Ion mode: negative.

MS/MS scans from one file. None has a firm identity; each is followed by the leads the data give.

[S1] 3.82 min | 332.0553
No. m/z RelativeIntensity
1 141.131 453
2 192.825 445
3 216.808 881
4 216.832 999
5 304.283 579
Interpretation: Reads as inorganic or metal-containing ion. (p = 0.65)

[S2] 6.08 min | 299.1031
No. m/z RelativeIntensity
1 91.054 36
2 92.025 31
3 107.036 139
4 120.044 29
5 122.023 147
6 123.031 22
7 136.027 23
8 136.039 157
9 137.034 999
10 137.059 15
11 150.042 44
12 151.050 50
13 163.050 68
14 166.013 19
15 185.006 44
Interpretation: Likely NPPB, O=C(O)c1cc([N+](=O)[O-])ccc1NCCCc1ccccc1 (C16H16N2O4, [M-H]-).

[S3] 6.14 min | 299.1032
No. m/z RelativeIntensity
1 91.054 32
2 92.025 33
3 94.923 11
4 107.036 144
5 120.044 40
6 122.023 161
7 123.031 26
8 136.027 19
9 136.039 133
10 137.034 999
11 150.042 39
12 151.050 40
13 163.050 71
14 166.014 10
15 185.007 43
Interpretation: Likely NPPB, O=C(O)c1cc([N+](=O)[O-])ccc1NCCCc1ccccc1 (C16H16N2O4, [M-H]-).

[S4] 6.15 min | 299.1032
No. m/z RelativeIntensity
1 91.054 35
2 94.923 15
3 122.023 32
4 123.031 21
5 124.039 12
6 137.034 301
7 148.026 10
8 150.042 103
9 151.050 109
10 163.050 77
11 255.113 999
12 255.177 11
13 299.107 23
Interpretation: Likely NPPB, O=C(O)c1cc([N+](=O)[O-])ccc1NCCCc1ccccc1 (C16H16N2O4, [M-H]-). Class: Benzene and substituted derivatives. (p = 0.89).
Structure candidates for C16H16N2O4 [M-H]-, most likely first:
  NPPB, O=C(O)c1cc([N+](=O)[O-])ccc1NCCCc1ccccc1 (0.89)
  none of these (0.11)
Peak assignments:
  299.107 C16H15N2O4- precursor
  255.113 C15H15N2O2- loss of CO2

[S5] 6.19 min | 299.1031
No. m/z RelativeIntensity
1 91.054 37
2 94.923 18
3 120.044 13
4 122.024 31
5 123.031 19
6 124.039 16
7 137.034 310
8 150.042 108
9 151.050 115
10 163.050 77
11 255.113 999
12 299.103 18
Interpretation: Likely NPPB, O=C(O)c1cc([N+](=O)[O-])ccc1NCCCc1ccccc1 (C16H16N2O4, [M-H]-). Class: Benzene and substituted derivatives. (p = 0.89).
Structure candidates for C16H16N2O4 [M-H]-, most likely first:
  NPPB, O=C(O)c1cc([N+](=O)[O-])ccc1NCCCc1ccccc1 (0.89)
  none of these (0.11)
Peak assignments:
  299.103 C16H15N2O4- precursor
  255.113 C15H15N2O2- loss of CO2

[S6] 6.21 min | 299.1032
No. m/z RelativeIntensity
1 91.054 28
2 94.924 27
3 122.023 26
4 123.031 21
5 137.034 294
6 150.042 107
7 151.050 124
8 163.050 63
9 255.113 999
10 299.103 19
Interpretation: Likely NPPB, O=C(O)c1cc([N+](=O)[O-])ccc1NCCCc1ccccc1 (C16H16N2O4, [M-H]-). (p = 0.89).
Structure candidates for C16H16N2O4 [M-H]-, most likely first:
  NPPB, O=C(O)c1cc([N+](=O)[O-])ccc1NCCCc1ccccc1 (0.89)
  none of these (0.11)
Peak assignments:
  299.103 C16H15N2O4- precursor
  255.113 C15H15N2O2- loss of CO2

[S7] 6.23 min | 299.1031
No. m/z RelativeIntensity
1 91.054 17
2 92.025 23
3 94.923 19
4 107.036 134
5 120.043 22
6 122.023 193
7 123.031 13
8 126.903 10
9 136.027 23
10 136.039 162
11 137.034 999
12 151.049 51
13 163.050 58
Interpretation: Likely NPPB, O=C(O)c1cc([N+](=O)[O-])ccc1NCCCc1ccccc1 (C16H16N2O4, [M-H]-).

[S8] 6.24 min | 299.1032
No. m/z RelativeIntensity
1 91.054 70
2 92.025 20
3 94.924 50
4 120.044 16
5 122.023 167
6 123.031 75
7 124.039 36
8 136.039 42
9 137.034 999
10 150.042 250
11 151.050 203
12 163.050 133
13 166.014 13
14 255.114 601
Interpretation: Likely NPPB, O=C(O)c1cc([N+](=O)[O-])ccc1NCCCc1ccccc1 (C16H16N2O4, [M-H]-).

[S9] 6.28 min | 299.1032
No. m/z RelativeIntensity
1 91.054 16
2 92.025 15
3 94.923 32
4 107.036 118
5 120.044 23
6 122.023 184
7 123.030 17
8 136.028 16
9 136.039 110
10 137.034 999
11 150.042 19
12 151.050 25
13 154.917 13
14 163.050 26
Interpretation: Likely NPPB, O=C(O)c1cc([N+](=O)[O-])ccc1NCCCc1ccccc1 (C16H16N2O4, [M-H]-).

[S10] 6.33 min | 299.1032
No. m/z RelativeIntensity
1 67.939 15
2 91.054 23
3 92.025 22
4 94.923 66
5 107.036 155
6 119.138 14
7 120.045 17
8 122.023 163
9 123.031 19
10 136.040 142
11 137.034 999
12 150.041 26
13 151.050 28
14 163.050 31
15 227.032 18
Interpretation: Likely NPPB, O=C(O)c1cc([N+](=O)[O-])ccc1NCCCc1ccccc1 (C16H16N2O4, [M-H]-).

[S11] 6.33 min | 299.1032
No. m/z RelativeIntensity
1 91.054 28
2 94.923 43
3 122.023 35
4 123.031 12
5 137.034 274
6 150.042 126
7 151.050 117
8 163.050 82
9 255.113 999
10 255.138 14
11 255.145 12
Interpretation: Likely NPPB, O=C(O)c1cc([N+](=O)[O-])ccc1NCCCc1ccccc1 (C16H16N2O4, [M-H]-). Class: Benzene and substituted derivatives. (p = 0.89).
Structure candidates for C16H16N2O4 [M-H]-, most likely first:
  NPPB, O=C(O)c1cc([N+](=O)[O-])ccc1NCCCc1ccccc1 (0.89)
  none of these (0.11)
Peak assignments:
  255.113 C15H15N2O2- loss of CO2

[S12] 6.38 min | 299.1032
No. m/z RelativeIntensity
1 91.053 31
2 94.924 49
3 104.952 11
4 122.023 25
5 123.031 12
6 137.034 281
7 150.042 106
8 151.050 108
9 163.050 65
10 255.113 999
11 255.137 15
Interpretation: Likely NPPB, O=C(O)c1cc([N+](=O)[O-])ccc1NCCCc1ccccc1 (C16H16N2O4, [M-H]-). (p = 0.89).
Structure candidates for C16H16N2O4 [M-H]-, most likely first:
  NPPB, O=C(O)c1cc([N+](=O)[O-])ccc1NCCCc1ccccc1 (0.89)
  none of these (0.11)
Peak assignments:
  255.113 C15H15N2O2- loss of CO2

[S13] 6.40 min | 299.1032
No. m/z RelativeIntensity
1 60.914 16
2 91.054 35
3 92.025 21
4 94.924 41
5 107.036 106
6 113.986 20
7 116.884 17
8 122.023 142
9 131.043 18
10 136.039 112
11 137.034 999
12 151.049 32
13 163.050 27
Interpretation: Likely NPPB, O=C(O)c1cc([N+](=O)[O-])ccc1NCCCc1ccccc1 (C16H16N2O4, [M-H]-).

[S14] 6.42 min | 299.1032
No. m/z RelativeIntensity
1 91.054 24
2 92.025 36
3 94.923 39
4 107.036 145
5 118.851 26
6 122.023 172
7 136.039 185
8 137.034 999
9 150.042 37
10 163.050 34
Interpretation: Likely NPPB, O=C(O)c1cc([N+](=O)[O-])ccc1NCCCc1ccccc1 (C16H16N2O4, [M-H]-). Much of the strong signal is not assigned to this ion.

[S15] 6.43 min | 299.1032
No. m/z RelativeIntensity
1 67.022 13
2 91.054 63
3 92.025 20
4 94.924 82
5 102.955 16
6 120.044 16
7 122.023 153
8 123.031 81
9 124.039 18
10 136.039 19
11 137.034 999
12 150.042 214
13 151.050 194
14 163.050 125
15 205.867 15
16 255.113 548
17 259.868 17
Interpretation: Likely NPPB, O=C(O)c1cc([N+](=O)[O-])ccc1NCCCc1ccccc1 (C16H16N2O4, [M-H]-).

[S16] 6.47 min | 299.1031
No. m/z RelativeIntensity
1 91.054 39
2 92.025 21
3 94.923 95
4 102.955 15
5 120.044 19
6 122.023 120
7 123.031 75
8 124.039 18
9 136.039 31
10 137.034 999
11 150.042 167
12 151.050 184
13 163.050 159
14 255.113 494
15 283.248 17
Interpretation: Likely NPPB, O=C(O)c1cc([N+](=O)[O-])ccc1NCCCc1ccccc1 (C16H16N2O4, [M-H]-).

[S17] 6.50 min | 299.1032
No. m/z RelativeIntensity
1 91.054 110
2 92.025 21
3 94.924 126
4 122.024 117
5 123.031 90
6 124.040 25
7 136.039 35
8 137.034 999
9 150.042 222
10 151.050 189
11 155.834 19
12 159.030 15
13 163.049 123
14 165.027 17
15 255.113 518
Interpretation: Likely NPPB, O=C(O)c1cc([N+](=O)[O-])ccc1NCCCc1ccccc1 (C16H16N2O4, [M-H]-).

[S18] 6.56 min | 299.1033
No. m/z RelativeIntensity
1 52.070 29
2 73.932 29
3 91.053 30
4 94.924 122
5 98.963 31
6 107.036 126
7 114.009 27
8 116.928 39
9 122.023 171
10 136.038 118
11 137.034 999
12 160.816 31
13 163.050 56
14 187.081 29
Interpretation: Likely NPPB, O=C(O)c1cc([N+](=O)[O-])ccc1NCCCc1ccccc1 (C16H16N2O4, [M-H]-).

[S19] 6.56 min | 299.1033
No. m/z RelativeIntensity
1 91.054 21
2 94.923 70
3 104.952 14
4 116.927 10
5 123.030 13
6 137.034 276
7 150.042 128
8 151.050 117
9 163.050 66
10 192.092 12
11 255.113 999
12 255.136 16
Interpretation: Likely NPPB, O=C(O)c1cc([N+](=O)[O-])ccc1NCCCc1ccccc1 (C16H16N2O4, [M-H]-). (p = 0.89).
Structure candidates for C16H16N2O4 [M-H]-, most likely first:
  NPPB, O=C(O)c1cc([N+](=O)[O-])ccc1NCCCc1ccccc1 (0.89)
  none of these (0.11)
Peak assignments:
  255.113 C15H15N2O2- loss of CO2

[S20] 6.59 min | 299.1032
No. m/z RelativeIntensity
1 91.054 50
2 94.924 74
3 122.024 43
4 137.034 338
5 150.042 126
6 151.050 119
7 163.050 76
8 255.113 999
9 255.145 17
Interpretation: Likely NPPB, O=C(O)c1cc([N+](=O)[O-])ccc1NCCCc1ccccc1 (C16H16N2O4, [M-H]-). (p = 0.89).
Structure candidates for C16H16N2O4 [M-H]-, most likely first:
  NPPB, O=C(O)c1cc([N+](=O)[O-])ccc1NCCCc1ccccc1 (0.89)
  none of these (0.11)
Peak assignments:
  255.113 C15H15N2O2- loss of CO2

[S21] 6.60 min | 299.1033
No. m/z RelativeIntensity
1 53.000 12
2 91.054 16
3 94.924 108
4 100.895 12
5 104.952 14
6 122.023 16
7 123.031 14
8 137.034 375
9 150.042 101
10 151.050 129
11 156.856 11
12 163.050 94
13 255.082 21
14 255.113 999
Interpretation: Likely NPPB, O=C(O)c1cc([N+](=O)[O-])ccc1NCCCc1ccccc1 (C16H16N2O4, [M-H]-). Class: Benzene and substituted derivatives. (p = 0.89).
Structure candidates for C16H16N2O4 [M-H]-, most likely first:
  NPPB, O=C(O)c1cc([N+](=O)[O-])ccc1NCCCc1ccccc1 (0.89)
  none of these (0.11)
Peak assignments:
  255.113 C15H15N2O2- loss of CO2

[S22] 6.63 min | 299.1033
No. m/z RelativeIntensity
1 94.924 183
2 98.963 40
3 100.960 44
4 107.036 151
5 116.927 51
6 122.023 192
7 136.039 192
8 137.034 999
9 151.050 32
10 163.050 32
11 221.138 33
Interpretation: Likely NPPB, O=C(O)c1cc([N+](=O)[O-])ccc1NCCCc1ccccc1 (C16H16N2O4, [M-H]-).

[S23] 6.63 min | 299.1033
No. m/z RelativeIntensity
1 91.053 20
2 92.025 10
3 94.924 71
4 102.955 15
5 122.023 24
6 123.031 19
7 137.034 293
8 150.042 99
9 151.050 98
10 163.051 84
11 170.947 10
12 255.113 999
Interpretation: Likely NPPB, O=C(O)c1cc([N+](=O)[O-])ccc1NCCCc1ccccc1 (C16H16N2O4, [M-H]-). (p = 0.89).
Structure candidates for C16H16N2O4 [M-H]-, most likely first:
  NPPB, O=C(O)c1cc([N+](=O)[O-])ccc1NCCCc1ccccc1 (0.89)
  none of these (0.11)
Peak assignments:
  255.113 C15H15N2O2- loss of CO2
  163.051 C8H7N2O2-

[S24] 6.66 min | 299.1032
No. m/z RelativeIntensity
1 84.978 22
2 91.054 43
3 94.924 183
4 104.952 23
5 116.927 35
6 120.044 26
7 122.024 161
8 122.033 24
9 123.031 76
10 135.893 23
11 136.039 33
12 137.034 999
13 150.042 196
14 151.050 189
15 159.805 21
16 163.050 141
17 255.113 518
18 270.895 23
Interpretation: Likely NPPB, O=C(O)c1cc([N+](=O)[O-])ccc1NCCCc1ccccc1 (C16H16N2O4, [M-H]-).

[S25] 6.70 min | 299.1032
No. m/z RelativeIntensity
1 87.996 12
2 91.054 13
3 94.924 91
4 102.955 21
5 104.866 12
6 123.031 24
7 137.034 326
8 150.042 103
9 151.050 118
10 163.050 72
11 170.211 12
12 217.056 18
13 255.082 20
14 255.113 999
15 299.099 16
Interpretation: Likely NPPB, O=C(O)c1cc([N+](=O)[O-])ccc1NCCCc1ccccc1 (C16H16N2O4, [M-H]-). (p = 0.89).
Structure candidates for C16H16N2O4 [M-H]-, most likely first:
  NPPB, O=C(O)c1cc([N+](=O)[O-])ccc1NCCCc1ccccc1 (0.89)
  none of these (0.11)
Peak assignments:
  255.113 C15H15N2O2- loss of CO2
